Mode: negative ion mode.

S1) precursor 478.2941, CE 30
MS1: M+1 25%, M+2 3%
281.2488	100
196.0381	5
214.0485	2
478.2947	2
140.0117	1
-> A weak lead: LPE 18:1, C23H46NO7P, [M-H]-. (p = 0.56). Eluted at 4.2 min.
Peak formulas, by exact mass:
- 196.0381 = C5H11NO5P-
- 281.2488 = C18H33O2-
- 478.2947 = C23H45NO7P- (precursor)

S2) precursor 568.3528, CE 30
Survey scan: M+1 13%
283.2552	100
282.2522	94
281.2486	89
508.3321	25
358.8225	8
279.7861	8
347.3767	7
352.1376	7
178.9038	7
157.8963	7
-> Likely the lipid LPC 18:1 (C26H52NO7P, [M+HCOO]-). The selected precursor is its M+2 isotope peak. (p = 0.71). Eluted at 4.1 min.

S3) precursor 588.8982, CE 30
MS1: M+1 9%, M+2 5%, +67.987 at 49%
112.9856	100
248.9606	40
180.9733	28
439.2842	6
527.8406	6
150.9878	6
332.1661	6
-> Likely inorganic or metal-containing ion. (p = 0.80). Eluted at 4.2 min.

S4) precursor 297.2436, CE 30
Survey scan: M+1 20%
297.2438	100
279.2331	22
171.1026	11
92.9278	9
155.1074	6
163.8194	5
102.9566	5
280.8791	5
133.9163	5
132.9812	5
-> Ion formula C18H33O3-; adduct and structure open. Eluted at 4.2 min.

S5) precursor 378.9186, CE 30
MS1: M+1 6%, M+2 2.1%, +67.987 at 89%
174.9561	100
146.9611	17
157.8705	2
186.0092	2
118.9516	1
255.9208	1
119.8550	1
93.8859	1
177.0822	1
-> Likely inorganic or metal-containing ion. (p = 0.65). Eluted at 4.2 min.

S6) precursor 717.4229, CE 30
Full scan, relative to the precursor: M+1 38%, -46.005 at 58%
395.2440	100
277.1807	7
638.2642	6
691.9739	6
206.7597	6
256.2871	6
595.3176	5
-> Best ion formula, uncertain: C40H61O11-. (p = 0.66). Eluted at 4.1 min.
Peak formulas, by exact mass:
- 277.1807 = C17H25O3-
- 395.2440 = C22H35O6-

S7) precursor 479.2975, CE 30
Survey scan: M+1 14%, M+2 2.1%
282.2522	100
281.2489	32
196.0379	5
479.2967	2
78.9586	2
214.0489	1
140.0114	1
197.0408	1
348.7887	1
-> Ion formula C23H45NO7P-; adduct and structure open. The selected precursor is its M+1 isotope peak. Eluted at 4.2 min.

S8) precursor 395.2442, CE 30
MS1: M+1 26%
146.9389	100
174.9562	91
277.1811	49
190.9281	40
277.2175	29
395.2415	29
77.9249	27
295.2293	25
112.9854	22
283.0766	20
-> Best ion formula, uncertain: C22H35O6-. Much of the strong signal is not assigned to this ion. Eluted at 4.2 min.

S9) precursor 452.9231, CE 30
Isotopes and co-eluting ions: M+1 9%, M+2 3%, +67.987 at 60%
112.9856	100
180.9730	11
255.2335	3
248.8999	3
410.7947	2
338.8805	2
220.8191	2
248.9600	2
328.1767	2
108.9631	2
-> Likely inorganic or metal-containing ion. (p = 0.80). Eluted at 4.1 min.

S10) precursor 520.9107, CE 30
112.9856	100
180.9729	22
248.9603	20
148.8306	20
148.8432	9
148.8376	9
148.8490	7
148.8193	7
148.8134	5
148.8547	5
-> Likely inorganic or metal-containing ion. (p = 0.80) The spectrum may be mixed. Eluted at 4.1 min.

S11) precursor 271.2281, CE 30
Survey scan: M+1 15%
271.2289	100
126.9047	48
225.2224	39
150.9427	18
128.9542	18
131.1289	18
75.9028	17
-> Best ion formula, uncertain: C16H31O3-. Eluted at 4.1 min.

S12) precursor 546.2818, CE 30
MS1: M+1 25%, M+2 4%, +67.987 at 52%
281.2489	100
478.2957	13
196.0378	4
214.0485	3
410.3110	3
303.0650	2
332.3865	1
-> Likely the lipid LPE 18:1 (C23H46NO7P, [M-H+HCOONa]-). This ion alone may not settle the call. (p = 0.88). Eluted at 4.1 min.
Peak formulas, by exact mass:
- 281.2489 = C18H33O2-
- 478.2957 = C23H45NO7P- (loss of CHNaO2)

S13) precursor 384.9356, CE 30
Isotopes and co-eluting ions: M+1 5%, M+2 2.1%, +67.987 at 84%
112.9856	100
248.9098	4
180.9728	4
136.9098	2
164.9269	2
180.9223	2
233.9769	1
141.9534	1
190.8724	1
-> Reads as salt cluster ion (C6O6F9Na2-). (p = 0.94). Eluted at 4.1 min.

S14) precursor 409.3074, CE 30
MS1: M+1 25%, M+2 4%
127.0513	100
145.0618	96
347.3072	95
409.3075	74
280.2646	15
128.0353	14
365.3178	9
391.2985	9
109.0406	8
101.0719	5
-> A weak lead: FA 18:1 amide of glutamine, C23H42N2O4, [M-H]-. (p = 0.61). Eluted at 4.1 min.
Peak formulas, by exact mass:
- 101.0719 = C4H9N2O-
- 109.0406 = C5H5N2O-
- 127.0513 = C5H7N2O2-
- 128.0353 = C5H6NO3-
- 145.0618 = C5H9N2O3-
- 280.2646 = C18H34NO-
- 347.3072 = C22H39N2O- (loss of CH2O3)
- 365.3178 = C22H41N2O2- (loss of CO2)
- 391.2985 = C23H39N2O3- (loss of H2O)
- 409.3075 = C23H41N2O4- (precursor)

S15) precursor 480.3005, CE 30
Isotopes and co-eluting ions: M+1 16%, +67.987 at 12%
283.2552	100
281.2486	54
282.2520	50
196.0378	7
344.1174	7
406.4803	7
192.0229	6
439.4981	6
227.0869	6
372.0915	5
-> A weak lead: LPE 18:1, C23H46NO7P, [M-H]-. The selected precursor is its M+2 isotope peak. (p = 0.52). Eluted at 4.1 min.

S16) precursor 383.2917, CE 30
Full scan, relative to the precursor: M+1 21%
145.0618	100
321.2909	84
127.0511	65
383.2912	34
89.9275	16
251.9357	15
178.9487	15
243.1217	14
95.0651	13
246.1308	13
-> [M-H]- of C21H40N2O4; probably Gln-C16:0, CCCCCCCCCCCCCCCC(=O)NC(CCC(N)=O)C(=O)O or a near isomer. Likely class: Carboxylic acids and derivatives. This scan alone may not settle the call. (p = 0.80). Eluted at 4.2 min.
Peak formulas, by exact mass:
- 127.0511 = C5H7N2O2-
- 145.0618 = C5H9N2O3-
- 321.2909 = C20H37N2O- (loss of CH2O3)
- 383.2912 = C21H39N2O4- (precursor)
Ranked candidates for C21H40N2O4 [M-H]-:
- Gln-C16:0, CCCCCCCCCCCCCCCC(=O)NC(CCC(N)=O)C(=O)O: 37%
- none of these: 63%

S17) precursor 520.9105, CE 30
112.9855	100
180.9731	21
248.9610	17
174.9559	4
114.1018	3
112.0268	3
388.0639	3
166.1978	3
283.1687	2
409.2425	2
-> Likely inorganic or metal-containing ion. (p = 0.80) The spectrum may be mixed. Eluted at 4.2 min.

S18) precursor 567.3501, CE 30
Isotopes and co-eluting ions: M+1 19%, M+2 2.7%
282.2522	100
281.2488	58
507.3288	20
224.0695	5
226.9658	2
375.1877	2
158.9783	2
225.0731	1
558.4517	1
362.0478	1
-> Ion formula C27H53NO9P-; adduct and structure open. The selected precursor is its M+1 isotope peak. Eluted at 4.2 min.

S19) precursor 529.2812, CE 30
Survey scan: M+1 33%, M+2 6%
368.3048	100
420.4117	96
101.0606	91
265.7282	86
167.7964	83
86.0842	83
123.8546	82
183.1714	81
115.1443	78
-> Best ion formula, uncertain: C30H41O8-. Much of the strong signal is not assigned to this ion. Eluted at 4.2 min.

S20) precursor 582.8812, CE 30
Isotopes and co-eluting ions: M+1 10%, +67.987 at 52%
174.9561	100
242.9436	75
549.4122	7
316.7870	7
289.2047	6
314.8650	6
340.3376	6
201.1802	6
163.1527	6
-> Likely inorganic or metal-containing ion. (p = 0.65). Eluted at 4.2 min.

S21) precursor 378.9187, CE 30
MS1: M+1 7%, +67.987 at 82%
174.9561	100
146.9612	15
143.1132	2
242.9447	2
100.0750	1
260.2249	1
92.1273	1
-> Likely inorganic or metal-containing ion. (p = 0.80). Eluted at 4.1 min.

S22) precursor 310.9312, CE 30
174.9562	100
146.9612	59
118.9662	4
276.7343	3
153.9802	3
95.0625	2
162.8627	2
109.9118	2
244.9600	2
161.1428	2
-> Likely inorganic or metal-containing ion. (p = 0.80) The spectrum may be mixed. Eluted at 4.2 min.

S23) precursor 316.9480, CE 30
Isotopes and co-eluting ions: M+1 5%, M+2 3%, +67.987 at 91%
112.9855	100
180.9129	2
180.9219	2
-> Likely inorganic or metal-containing ion. This scan alone may not settle the call. (p = 0.78). Eluted at 4.2 min.

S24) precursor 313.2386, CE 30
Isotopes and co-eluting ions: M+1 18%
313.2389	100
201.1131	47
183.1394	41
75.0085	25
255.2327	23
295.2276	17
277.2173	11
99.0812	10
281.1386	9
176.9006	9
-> Likely the lipid FA 18:1;O2 (C18H34O4, [M-H]-). (p = 0.77). Eluted at 4.1 min.
Peak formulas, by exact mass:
- 75.0085 = C2H3O3-
- 99.0812 = C6H11O-
- 183.1394 = C11H19O2-
- 201.1131 = C10H17O4-
- 255.2327 = C16H31O2- (loss of C2H2O2)
- 277.2173 = C18H29O2- (loss of 2 H2O)
- 295.2276 = C18H31O3- (loss of H2O)
- 313.2389 = C18H33O4- (precursor)

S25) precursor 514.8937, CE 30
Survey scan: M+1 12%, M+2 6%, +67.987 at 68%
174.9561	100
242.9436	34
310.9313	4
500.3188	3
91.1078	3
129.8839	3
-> Likely inorganic or metal-containing ion. (p = 0.80). Eluted at 4.2 min.

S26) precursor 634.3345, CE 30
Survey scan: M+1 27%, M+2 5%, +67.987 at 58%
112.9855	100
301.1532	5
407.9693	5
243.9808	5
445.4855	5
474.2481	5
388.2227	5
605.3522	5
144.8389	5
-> Best ion formula, uncertain: C28H54NNaO11P-. This ion alone may not settle the call. (p = 0.72). Eluted at 4.1 min.
Peak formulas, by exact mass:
- 112.9855 = C2H2NaO4-
- 388.2227 = C17H36NNaO5P-

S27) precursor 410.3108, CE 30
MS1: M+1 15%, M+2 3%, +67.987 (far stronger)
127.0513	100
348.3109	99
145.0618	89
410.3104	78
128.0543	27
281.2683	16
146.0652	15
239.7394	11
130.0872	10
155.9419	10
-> A weak lead: FA 18:1 amide of glutamine, C23H42N2O4, [M-H]-. The selected precursor is its M+1 isotope peak. (p = 0.57). Eluted at 4.1 min.

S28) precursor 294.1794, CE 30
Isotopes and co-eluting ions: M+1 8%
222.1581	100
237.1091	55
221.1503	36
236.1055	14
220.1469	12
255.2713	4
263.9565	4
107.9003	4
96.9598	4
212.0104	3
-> Ion formula C17H25O4-; adduct and structure open. The selected precursor is its M+1 isotope peak. Eluted at 4.2 min.

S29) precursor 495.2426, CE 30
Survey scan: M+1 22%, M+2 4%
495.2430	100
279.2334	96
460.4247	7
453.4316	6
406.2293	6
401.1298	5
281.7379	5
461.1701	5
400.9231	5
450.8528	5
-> Candidate ion formulas, none certain: C26H41O5P2- 0.16. Eluted at 4.1 min.

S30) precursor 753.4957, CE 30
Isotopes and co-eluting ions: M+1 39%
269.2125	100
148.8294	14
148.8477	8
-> Candidate ion formulas, none certain: C38H74O12P- 0.14; C45H69O9- 0.12. Eluted at 4.2 min.

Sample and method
Source: Helicoverpa armigera
Mass spectrometer: Thermo Fusion Tribrid Orbitrap
Preparation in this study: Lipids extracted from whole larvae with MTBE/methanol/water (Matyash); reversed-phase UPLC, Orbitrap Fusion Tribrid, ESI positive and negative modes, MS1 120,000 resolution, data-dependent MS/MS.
Sample: medium: artificial diet; treatment: artificial diet with rCanPI-7 protease inhibitor; material: whole larvae; method: negative mode; time: mid response (12-24 h)
Dataset: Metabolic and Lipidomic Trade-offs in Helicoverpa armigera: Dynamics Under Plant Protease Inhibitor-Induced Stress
